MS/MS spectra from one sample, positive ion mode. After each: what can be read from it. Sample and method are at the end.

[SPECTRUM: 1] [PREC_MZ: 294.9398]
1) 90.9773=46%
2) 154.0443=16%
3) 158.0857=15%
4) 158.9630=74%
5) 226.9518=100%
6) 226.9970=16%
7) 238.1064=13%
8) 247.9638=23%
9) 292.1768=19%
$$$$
Reads as salt cluster ion (C4O4F6Na3+). Estimated probability 0.97. Elutes at 9.8 min.

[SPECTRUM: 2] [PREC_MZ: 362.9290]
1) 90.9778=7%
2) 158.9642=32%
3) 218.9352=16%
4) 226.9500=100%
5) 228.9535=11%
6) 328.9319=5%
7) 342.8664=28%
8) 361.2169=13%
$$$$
Likely inorganic or metal-containing ion. Estimated probability 0.80. Elutes at 9.8 min.

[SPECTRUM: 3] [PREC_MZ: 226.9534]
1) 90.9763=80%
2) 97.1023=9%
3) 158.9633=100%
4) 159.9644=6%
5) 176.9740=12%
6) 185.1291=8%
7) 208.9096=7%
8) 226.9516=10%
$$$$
Reads as salt cluster ion (C3HO4F3Na3+). A better scan would help confirm this. Estimated probability 0.95. Elutes at 9.4 min.

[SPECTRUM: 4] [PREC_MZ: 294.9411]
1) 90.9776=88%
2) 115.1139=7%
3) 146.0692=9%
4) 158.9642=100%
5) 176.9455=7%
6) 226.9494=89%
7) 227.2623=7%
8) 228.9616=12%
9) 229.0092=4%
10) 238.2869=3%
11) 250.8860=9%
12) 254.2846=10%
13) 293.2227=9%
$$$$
Reads as salt cluster ion (C4O4F6Na3+). Estimated probability 0.97. Elutes at 9.8 min.

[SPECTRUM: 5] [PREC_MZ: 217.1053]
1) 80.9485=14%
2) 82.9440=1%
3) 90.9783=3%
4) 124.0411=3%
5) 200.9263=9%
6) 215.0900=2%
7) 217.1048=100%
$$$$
Likely inorganic or metal-containing ion. A better scan would help confirm this. Estimated probability 0.78. Elutes at 9.5 min.

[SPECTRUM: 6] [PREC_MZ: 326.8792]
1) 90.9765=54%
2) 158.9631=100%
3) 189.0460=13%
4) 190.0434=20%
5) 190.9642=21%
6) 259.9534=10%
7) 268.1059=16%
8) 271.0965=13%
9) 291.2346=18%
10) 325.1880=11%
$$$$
Likely inorganic or metal-containing ion. A better scan would help confirm this. Estimated probability 0.75. Elutes at 9.5 min.

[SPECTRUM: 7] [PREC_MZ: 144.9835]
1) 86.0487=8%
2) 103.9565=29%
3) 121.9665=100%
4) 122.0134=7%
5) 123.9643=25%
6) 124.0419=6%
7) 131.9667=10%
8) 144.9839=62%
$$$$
The ion is C5H2N2NaS+. A better scan would help confirm this. Much of the strong signal is not assigned to this ion. Elutes at 9.7 min.

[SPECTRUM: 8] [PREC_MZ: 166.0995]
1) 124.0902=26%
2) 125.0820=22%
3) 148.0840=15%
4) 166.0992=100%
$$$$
Best ion formula, uncertain: C8H12N3O+. A better scan would help confirm this. Elutes at 9.6 min.

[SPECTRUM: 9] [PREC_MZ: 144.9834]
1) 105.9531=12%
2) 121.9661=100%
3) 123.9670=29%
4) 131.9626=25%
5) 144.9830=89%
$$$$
Best ion formula, uncertain: C5H2N2NaS+. A better scan would help confirm this. Much of the strong signal is not assigned to this ion. Elutes at 9.7 min.

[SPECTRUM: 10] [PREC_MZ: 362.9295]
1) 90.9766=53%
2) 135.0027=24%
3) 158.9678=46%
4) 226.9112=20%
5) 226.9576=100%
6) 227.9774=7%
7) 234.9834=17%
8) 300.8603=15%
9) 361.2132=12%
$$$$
Likely inorganic or metal-containing ion. Estimated probability 0.80. Elutes at 9.8 min.

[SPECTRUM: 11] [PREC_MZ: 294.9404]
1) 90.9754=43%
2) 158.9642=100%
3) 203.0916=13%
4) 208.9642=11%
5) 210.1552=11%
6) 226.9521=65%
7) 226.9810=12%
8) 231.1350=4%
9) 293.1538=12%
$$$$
Reads as salt cluster ion (C4O4F6Na3+). Estimated probability 0.97. Elutes at 9.8 min.

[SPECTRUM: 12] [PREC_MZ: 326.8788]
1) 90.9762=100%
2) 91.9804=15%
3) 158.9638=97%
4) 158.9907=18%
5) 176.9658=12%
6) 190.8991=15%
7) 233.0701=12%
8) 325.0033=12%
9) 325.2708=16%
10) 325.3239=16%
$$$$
Likely inorganic or metal-containing ion. A better scan would help confirm this. Estimated probability 0.72. Elutes at 9.5 min.

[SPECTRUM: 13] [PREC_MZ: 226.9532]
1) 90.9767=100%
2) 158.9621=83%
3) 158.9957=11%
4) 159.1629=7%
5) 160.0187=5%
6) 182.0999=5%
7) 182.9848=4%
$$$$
Reads as salt cluster ion (C3HO4F3Na3+). Estimated probability 0.97. Elutes at 9.3 min.

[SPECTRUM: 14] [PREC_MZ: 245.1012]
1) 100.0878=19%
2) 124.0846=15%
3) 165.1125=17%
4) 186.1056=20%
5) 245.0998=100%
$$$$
Best ion formula, uncertain: C10H14N4NaO2+. Estimated probability 0.54. Elutes at 9.8 min.
Possible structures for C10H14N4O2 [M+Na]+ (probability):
  Morinamide, O=C(NCN1CCOCC1)c1cnccn1: 0.18
  something else: 0.82
Peak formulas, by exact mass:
  m/z 100.0878 C4H10N3+
  m/z 124.0846 C4H11N3Na+
  m/z 245.0998 C10H14N4NaO2+ precursor

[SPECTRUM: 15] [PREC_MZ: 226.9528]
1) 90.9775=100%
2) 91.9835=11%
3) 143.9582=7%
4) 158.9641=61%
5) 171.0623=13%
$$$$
Reads as salt cluster ion (C3HO4F3Na3+). A better scan would help confirm this. Estimated probability 0.95. Elutes at 9.4 min.

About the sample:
Organism: Homo sapiens
Mass spectrometer: maXis
Extract: ethanol-water 1:1
Material: facial skin swab
Clinical group: healthy
Method: C18 reverse phase, ESI positive, maXis
Study: Shiseido skin samples
